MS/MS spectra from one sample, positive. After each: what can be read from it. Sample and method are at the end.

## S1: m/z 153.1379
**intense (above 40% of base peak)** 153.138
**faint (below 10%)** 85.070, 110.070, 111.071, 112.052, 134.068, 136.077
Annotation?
Tentative composition C9H17N2+. This scan alone may not settle the call. tR 13.8 min.

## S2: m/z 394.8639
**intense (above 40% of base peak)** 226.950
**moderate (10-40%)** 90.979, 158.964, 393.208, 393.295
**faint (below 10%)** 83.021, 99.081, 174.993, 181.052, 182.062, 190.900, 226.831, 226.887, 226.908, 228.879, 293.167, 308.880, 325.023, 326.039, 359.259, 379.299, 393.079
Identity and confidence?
Reads as salt cluster ion (C3H7O8Cl2Na5K+). This scan alone may not settle the call. tR 13.9 min.

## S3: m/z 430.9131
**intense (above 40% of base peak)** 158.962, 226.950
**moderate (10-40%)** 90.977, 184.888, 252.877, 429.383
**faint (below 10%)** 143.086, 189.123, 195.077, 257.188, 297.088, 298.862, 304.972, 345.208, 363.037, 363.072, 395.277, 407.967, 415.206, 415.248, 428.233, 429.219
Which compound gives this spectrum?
Reads as inorganic or metal-containing ion. This scan alone may not settle the call. tR 13.9 min.

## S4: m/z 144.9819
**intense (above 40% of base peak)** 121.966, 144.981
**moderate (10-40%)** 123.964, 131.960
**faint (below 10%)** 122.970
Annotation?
Reads as inorganic or metal-containing ion. tR 13.9 min.

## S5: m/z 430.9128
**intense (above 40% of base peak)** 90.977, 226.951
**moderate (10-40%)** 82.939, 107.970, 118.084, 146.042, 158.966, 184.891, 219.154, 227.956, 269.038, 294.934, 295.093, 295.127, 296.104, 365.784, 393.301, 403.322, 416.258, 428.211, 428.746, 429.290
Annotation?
Reads as inorganic or metal-containing ion. This scan alone may not settle the call. tR 13.9 min.

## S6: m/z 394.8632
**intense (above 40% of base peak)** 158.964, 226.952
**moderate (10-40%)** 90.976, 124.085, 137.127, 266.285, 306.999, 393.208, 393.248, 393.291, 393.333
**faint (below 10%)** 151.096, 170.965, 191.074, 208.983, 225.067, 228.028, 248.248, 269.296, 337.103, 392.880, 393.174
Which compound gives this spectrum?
Reads as salt cluster ion (C3H7O8Cl2Na5K+). This scan alone may not settle the call. tR 13.9 min.

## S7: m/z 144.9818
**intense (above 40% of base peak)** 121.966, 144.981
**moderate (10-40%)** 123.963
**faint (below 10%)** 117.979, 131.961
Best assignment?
Reads as inorganic or metal-containing ion. tR 13.9 min.

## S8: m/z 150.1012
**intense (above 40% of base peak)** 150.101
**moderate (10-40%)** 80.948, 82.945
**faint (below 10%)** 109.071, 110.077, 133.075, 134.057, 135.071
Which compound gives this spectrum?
Tentative composition C8H12N3+. This scan alone may not settle the call. tR 13.9 min.

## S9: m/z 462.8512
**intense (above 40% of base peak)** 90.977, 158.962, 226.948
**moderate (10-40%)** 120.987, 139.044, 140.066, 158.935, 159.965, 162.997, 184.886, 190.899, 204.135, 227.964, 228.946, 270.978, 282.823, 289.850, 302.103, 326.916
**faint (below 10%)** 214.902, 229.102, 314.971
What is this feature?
Reads as inorganic or metal-containing ion. This scan alone may not settle the call. tR 13.9 min.

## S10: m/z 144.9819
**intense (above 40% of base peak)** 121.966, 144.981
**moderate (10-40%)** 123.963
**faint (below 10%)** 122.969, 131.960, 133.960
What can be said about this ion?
Reads as inorganic or metal-containing ion. tR 13.9 min.

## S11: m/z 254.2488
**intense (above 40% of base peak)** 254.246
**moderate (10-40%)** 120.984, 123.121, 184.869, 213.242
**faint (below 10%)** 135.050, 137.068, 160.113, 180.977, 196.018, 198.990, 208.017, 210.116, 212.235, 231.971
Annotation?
Tentative composition C16H32NO+. This scan alone may not settle the call. tR 13.9 min.

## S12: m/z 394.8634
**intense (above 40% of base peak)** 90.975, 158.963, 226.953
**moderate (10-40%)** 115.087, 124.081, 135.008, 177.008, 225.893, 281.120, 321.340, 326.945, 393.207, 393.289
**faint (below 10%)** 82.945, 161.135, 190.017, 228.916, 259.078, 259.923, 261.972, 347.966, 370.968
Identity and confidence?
Reads as salt cluster ion (C3H7O8Cl2Na5K+). This scan alone may not settle the call. tR 13.9 min.

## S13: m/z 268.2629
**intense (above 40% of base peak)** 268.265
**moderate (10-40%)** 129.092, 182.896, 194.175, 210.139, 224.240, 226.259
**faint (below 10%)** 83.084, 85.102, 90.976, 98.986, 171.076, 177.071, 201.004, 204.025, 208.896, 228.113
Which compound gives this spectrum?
Tentative composition C17H34NO+. This scan alone may not settle the call. tR 14.0 min.

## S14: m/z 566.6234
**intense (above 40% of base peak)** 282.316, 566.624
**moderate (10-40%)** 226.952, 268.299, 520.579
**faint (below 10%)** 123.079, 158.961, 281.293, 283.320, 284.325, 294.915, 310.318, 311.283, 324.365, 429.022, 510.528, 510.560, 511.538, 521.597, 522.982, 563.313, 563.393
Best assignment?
Tentative composition C38H80NO+. tR 14.0 min.
Fragment ions: m/z 268.299 C18H38N+ | m/z 282.316 C19H40N+ | m/z 510.560 C34H72NO+ loss of C4H8 | m/z 520.579 C36H74N+ loss of C2H6O | m/z 521.597 C37H77+ loss of CH3NO | m/z 566.624 C38H80NO+ (precursor)

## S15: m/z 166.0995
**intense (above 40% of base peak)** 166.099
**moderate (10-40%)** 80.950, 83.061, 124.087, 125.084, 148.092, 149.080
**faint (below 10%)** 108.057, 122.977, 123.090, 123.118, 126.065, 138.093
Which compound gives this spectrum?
Fragments with one fitting formula: 83.061 C4H7N2+. No formula scored well. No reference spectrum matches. tR 14.1 min.

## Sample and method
Organism or sample type: Citrus sinensis
Acquired on: maXis 4G
Preparation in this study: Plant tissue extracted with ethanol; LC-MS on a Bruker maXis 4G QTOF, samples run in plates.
This injection: genotype: rootstock: 897 (Cleo x Flying Dragon Trifoliate); material: Leaf; hlb disease rating: 1; health: Unclassified; strain: Ruby Red
Data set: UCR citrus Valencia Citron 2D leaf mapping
